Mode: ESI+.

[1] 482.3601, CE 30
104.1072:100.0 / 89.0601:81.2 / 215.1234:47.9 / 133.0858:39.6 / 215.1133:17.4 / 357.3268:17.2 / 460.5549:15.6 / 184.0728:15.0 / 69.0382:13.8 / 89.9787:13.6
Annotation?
C24H53NO6P+; most likely C24H52NO6P as [M+H]+. No structure assigned. Likely class: Glycerophospholipids. Confidence 0.82. The spectrum may be mixed. Eluted at 3.2 min.
Peaks: 184.0728 = C5H15NO4P+; 104.1072 = C5H14NO+

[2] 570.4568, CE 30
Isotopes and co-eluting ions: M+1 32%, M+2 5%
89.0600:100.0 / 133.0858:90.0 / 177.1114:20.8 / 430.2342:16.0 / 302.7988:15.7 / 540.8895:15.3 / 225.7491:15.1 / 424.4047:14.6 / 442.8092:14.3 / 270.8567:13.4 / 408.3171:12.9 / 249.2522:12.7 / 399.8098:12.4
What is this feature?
Tentative composition C29H64NO9+. This spectrum alone may not be enough to confirm it. Confidence 0.76. Eluted at 3.3 min.
Peaks: 133.0858 = C6H13O3+; 89.0600 = C4H9O2+

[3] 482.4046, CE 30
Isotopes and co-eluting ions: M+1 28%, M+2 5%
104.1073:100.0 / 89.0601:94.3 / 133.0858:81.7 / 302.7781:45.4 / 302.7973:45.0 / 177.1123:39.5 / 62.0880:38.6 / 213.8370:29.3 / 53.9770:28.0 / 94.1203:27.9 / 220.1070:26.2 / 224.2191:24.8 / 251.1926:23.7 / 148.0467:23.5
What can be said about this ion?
Tentative composition C25H56NO7+. This spectrum alone may not be enough to confirm it. Confidence 0.82. Eluted at 3.3 min.

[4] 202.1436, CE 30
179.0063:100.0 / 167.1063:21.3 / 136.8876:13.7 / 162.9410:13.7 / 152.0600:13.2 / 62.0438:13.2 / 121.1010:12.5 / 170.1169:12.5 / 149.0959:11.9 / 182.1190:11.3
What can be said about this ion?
Tentative composition C10H20NO3+. This spectrum alone may not be enough to confirm it. Some main peaks are unassigned, so the spectrum may be mixed. The spectrum may be mixed. Eluted at 3.4 min.

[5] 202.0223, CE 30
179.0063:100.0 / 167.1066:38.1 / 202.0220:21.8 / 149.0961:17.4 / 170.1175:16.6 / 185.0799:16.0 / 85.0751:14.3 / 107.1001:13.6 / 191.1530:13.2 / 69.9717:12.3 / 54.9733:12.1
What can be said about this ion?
Formula: undetermined. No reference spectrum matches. The spectrum may be mixed. Eluted at 3.4 min.

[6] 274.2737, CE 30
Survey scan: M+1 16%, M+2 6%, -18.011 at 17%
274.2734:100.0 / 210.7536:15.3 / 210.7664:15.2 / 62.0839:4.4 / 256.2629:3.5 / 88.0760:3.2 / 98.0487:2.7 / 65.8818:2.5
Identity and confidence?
Tentative composition C16H36NO2+. This scan alone may not settle the call. Eluted at 3.5 min.

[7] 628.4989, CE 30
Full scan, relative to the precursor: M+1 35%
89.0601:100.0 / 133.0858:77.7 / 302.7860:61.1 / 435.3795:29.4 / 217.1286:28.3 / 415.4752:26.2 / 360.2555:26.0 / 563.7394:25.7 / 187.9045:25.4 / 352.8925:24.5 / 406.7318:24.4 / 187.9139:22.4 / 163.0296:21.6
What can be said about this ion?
Tentative composition C32H70NO10+. Some main peaks are unassigned, so the spectrum may be mixed. Eluted at 3.5 min.

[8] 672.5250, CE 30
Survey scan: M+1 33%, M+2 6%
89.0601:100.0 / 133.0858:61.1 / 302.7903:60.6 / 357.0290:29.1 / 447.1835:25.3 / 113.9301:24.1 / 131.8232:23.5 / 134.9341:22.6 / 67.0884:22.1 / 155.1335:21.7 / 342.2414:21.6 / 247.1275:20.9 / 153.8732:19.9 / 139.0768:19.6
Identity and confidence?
Formula: undetermined. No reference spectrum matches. Eluted at 3.5 min.

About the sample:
MS platform: Thermo Q Exactive HF-X Orbitrap
Run type: pooled QC
Method: data-dependent MS2, positive mode
Sample: chromatography: Reversed phase; Thermo Accucore C30 (150 x 2.1mm,2.6um); material: Hep3B Cells
Dataset: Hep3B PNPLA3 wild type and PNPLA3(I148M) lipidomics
